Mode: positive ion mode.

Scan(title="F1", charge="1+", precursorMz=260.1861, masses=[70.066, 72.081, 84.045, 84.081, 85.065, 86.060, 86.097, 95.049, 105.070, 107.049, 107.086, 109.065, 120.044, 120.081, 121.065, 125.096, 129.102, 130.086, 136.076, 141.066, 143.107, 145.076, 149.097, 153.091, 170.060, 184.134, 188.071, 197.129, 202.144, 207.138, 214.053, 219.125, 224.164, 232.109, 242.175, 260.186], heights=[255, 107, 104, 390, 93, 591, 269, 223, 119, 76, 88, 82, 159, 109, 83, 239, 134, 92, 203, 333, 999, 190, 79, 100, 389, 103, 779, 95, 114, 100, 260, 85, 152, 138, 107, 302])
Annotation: Ion formula probably C13H26NO4+. tR 1.4 min.
Peak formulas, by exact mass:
- 70.066: C4H8N+
- 72.081: C4H10N+
- 84.045: C4H6NO+
- 84.081: C5H10N+
- 85.065: C5H9O+
- 86.060: C4H8NO+
- 86.097: C5H12N+
- 95.049: C6H7O+
- 105.070: C8H9+
- 107.049: C7H7O+
- 107.086: C8H11+
- 109.065: C7H9O+
- 120.044: C7H6NO+
- 120.081: C8H10N+
- 121.065: C8H9O+
- 125.096: C8H13O+
- 130.086: C6H12NO2+
- 136.076: C8H10NO+
- 143.107: C8H15O2+
- 149.097: C10H13O+
- 184.134: C10H18NO2+ (C3H8O2 lost)
- 202.144: C10H20NO3+ (C3H6O lost)
- 207.138: C13H19O2+ (2 H2O + NH3 lost)
- 224.164: C13H22NO2+ (2 H2O lost)
- 242.175: C13H24NO3+ (H2O lost)
- 260.186: C13H26NO4+ (precursor)

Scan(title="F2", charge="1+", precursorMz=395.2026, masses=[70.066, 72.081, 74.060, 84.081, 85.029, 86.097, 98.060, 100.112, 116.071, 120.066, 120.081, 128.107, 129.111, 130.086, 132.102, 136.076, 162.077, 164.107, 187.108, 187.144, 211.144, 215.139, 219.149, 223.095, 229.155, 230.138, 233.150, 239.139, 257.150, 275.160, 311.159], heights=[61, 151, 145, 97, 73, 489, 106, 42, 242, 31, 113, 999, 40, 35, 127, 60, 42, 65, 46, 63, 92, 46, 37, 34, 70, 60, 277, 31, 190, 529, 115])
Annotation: Ion formula probably C16H31N2O9+. tR 1.4 min.
Peak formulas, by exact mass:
- 70.066: C4H8N+
- 72.081: C4H10N+
- 74.060: C3H8NO+
- 84.081: C5H10N+
- 85.029: C4H5O2+
- 86.097: C5H12N+
- 98.060: C5H8NO+
- 100.112: C6H14N+
- 116.071: C5H10NO2+
- 120.081: C8H10N+
- 128.107: C7H14NO+
- 132.102: C6H14NO2+
- 136.076: C8H10NO+
- 162.077: C6H12NO4+
- 164.107: C10H14NO+
- 187.108: C8H15N2O3+
- 187.144: C9H19N2O2+
- 211.144: C11H19N2O2+
- 215.139: C10H19N2O3+
- 229.155: C11H21N2O3+
- 230.138: C11H20NO4+
- 233.150: C10H21N2O4+
- 257.150: C12H21N2O4+
- 275.160: C12H23N2O5+
- 311.159: C15H23N2O5+ (CH8O4 lost)

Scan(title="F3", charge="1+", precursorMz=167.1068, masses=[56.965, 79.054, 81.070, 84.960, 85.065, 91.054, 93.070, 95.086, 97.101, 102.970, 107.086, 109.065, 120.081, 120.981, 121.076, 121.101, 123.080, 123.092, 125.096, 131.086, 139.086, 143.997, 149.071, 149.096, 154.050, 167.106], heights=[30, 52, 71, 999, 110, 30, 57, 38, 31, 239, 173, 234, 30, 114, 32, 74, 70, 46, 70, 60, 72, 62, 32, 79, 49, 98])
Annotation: C10H15O2+; most likely C10H14O2 as [M+H]+. No structure assigned. Much of the strong signal is not assigned to this ion. tR 1.3 min.

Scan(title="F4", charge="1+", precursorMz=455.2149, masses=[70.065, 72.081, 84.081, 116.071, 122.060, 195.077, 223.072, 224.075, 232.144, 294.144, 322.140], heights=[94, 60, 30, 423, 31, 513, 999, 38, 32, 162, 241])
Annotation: Small ions: 116.071 C5H10NO2+, 72.081 C4H10N+, 70.065 C4H8N+. No confident formula. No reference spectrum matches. tR 1.4 min.

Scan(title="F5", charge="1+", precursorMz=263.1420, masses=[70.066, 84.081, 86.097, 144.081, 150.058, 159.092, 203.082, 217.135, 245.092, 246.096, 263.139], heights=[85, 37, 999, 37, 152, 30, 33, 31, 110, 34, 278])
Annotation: [M+H]+ of C11H22N2O3S; probably Leu-met, CSCCC(NC(=O)C(N)CC(C)C)C(=O)O or a near isomer. Class: Carboxylic acids and derivatives. tR 1.2 min.
Peak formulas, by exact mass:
- 70.066: C4H8N+
- 86.097: C5H12N+
- 150.058: C5H12NO2S+
- 263.139: C11H23N2O3S+ (precursor)
Possible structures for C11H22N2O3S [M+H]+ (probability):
- Leu-met, CSCCC(NC(=O)C(N)CC(C)C)C(=O)O (39%)
- H-Ile-Met-OH, CCC(C)C(N)C(=O)NC(CCSC)C(=O)O (6%)
- not listed (55%)

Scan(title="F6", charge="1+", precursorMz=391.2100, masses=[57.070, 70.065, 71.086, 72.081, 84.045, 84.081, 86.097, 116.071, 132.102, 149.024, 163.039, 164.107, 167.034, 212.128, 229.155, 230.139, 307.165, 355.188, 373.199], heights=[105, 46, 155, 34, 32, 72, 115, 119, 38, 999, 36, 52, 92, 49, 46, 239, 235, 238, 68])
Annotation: Losses from the precursor: 2 H2O to 355.188. Small ions: 116.071 C5H10NO2+, 86.097 C5H12N+, 84.081 C5H10N+, 71.086 C5H11+, 57.070 C4H9+. No confident formula. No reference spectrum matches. tR 1.2 min.

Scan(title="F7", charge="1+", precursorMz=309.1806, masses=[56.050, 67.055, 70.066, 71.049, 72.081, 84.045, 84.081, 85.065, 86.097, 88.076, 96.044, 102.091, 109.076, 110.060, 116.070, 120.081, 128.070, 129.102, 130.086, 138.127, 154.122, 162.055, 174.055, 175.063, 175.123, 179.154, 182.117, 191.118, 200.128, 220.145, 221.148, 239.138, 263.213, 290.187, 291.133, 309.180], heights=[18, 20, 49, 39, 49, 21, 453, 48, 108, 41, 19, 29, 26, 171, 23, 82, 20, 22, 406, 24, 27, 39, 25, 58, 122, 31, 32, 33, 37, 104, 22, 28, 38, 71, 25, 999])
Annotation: Ion formula probably C16H25N2O4+. tR 1.3 min.
Peak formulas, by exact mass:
- 56.050: C3H6N+
- 67.055: C5H7+
- 70.066: C4H8N+
- 71.049: C4H7O+
- 72.081: C4H10N+
- 84.045: C4H6NO+
- 84.081: C5H10N+
- 85.065: C5H9O+
- 86.097: C5H12N+
- 88.076: C4H10NO+
- 96.044: C5H6NO+
- 102.091: C5H12NO+
- 109.076: C6H9N2+
- 110.060: C6H8NO+
- 116.070: C5H10NO2+
- 120.081: C8H10N+
- 128.070: C6H10NO2+
- 129.102: C6H13N2O+
- 130.086: C6H12NO2+
- 138.127: C9H16N+
- 154.122: C9H16NO+
- 162.055: C9H8NO2+
- 175.063: C10H9NO2+•
- 175.123: C11H15N2+
- 179.154: C11H19N2+
- 182.117: C10H16NO2+
- 191.118: C11H15N2O+
- 200.128: C10H18NO3+
- 220.145: C14H20O2+•
- 239.138: C12H19N2O3+ (C4H6O lost)
- 309.180: C16H25N2O4+ (precursor)

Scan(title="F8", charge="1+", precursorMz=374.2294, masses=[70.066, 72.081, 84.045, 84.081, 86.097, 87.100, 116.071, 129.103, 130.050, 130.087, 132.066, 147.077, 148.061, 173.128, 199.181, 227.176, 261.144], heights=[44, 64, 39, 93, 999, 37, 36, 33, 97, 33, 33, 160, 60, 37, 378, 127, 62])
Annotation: [M+H]+ of C17H31N3O6; a weak lead is Ile-Ile-Glu, CCC(C)C(N)C(=O)NC(C(=O)NC(CCC(=O)O)C(=O)O)C(C)CC or something close to it. tR 1.4 min.
Peak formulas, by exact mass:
- 70.066: C4H8N+
- 72.081: C4H10N+
- 84.081: C5H10N+
- 86.097: C5H12N+
- 130.050: C5H8NO3+
- 147.077: C5H11N2O3+
- 148.061: C5H10NO4+
- 199.181: C11H23N2O+
- 227.176: C12H23N2O2+
- 261.144: C11H21N2O5+
Possible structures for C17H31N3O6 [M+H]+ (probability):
- Ile-Ile-Glu, CCC(C)C(N)C(=O)NC(C(=O)NC(CCC(=O)O)C(=O)O)C(C)CC (16%)
- Leu-Leu-Glu, CC(C)CC(N)C(=O)NC(CC(C)C)C(=O)NC(CCC(=O)O)C(=O)O (10%)
- Ile-Leu-Glu, CCC(C)C(N)C(=O)NC(CC(C)C)C(=O)NC(CCC(=O)O)C(=O)O (7%)
- Leu-Ile-Glu, CCC(C)C(NC(=O)C(N)CC(C)C)C(=O)NC(CCC(=O)O)C(=O)O (5%)
- not listed (62%)

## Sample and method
Organism or sample type: Homo sapiens
Instrument: Q Exactive
Method: C18 positive ESI, Q Exactive
Extract: ethanol-water (9:1)
Clinical group: healthy
Material: feces
Title: Amerindians UrbanizationGradient
Repository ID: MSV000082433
